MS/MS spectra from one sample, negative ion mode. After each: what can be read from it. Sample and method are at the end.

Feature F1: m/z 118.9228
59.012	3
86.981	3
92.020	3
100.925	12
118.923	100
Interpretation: Likely inorganic or metal-containing ion. The spectrum may be mixed. It comes off at 26.7 min. Collision energy 21.5.

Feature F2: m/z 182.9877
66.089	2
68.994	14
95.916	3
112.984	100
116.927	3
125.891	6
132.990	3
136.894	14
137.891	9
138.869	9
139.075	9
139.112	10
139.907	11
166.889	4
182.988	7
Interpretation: Likely inorganic or metal-containing ion. The spectrum may be mixed. It comes off at 26.7 min. Collision energy 21.5.

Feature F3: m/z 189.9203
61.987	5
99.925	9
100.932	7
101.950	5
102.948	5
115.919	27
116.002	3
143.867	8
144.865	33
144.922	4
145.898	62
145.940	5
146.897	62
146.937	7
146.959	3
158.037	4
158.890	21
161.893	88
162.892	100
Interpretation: Likely inorganic or metal-containing ion. The spectrum may be mixed. It comes off at 26.7 min. Collision energy 21.5.

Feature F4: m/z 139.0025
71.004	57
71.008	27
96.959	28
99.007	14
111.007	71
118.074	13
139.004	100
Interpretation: Likely inorganic or metal-containing ion. A better scan would help confirm this. It comes off at 26.7 min. Collision energy 21.5.

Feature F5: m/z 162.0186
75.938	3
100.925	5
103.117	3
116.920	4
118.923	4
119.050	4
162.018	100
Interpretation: Likely inorganic or metal-containing ion. The spectrum may be mixed. It comes off at 26.7 min. Collision energy 21.5.

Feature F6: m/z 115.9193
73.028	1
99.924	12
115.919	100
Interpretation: Likely inorganic or metal-containing ion. A better scan would help confirm this. It comes off at 26.7 min. Collision energy 21.5.

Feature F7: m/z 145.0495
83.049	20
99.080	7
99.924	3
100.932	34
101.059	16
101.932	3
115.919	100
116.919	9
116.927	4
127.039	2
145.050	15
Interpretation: Likely inorganic or metal-containing ion. The spectrum may be mixed. It comes off at 26.7 min. Collision energy 21.5.

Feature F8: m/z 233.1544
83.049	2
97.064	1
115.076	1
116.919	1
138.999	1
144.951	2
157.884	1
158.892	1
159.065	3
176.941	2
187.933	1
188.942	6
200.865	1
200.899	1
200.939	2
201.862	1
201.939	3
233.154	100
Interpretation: Likely inorganic or metal-containing ion. A better scan would help confirm this. It comes off at 26.7 min. Collision energy 21.5.

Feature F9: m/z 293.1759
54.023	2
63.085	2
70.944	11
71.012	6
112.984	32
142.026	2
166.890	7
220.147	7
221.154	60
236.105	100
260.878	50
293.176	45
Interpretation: Likely formula C17H26O4 ([M-H]-, ion C17H25O4-). A better scan would help confirm this. It comes off at 26.7 min. Collision energy 21.5.
Fragment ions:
  m/z 221.154 C14H21O2- (C3H4O2 lost)
  m/z 236.105 C13H16O4-•
  m/z 293.176 C17H25O4- precursor

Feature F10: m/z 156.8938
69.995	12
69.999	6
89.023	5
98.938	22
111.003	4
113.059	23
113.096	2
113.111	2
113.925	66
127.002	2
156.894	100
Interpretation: Likely inorganic or metal-containing ion. The spectrum may be mixed. It comes off at 26.7 min. Collision energy 21.5.

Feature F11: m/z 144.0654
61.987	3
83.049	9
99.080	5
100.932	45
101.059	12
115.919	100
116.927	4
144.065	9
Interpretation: Likely inorganic or metal-containing ion. It comes off at 26.7 min. Collision energy 21.5.

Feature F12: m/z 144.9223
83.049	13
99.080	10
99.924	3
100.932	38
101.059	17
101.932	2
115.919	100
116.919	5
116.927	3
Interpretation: Likely inorganic or metal-containing ion. It comes off at 26.7 min. Collision energy 21.5.

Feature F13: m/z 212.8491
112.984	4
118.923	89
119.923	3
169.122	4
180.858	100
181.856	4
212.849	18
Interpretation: Likely inorganic or metal-containing ion. The spectrum may be mixed. It comes off at 26.8 min. Collision energy 21.5.

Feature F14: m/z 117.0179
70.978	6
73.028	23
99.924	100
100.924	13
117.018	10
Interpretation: Likely inorganic or metal-containing ion. The spectrum may be mixed. It comes off at 26.8 min. Collision energy 21.5.

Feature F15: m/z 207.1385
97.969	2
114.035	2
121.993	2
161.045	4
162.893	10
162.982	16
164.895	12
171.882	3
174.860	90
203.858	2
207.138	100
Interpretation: Ion formula C13H19O2-; adduct and structure open. May be an in-source fragment. The spectrum may be mixed. It comes off at 26.8 min. Collision energy 21.5.

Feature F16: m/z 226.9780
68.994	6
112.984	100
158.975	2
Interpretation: Likely inorganic or metal-containing ion. A better scan would help confirm this. It comes off at 26.8 min. Collision energy 21.5.

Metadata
Source: Solanum lycopersicum
Instrument: Thermo Q Exactive Plus Orbitrap
Study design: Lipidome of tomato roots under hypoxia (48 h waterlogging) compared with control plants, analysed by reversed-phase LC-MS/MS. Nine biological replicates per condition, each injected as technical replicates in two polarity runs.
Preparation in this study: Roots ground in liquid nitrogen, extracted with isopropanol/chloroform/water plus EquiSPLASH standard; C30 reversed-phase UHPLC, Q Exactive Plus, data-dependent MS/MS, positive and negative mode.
Treatment: hypoxia (48 h waterlogging)
Strain: Moneymaker
Extract: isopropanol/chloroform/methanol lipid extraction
Method: C30 reversed phase, negative mode
Material: roots
Data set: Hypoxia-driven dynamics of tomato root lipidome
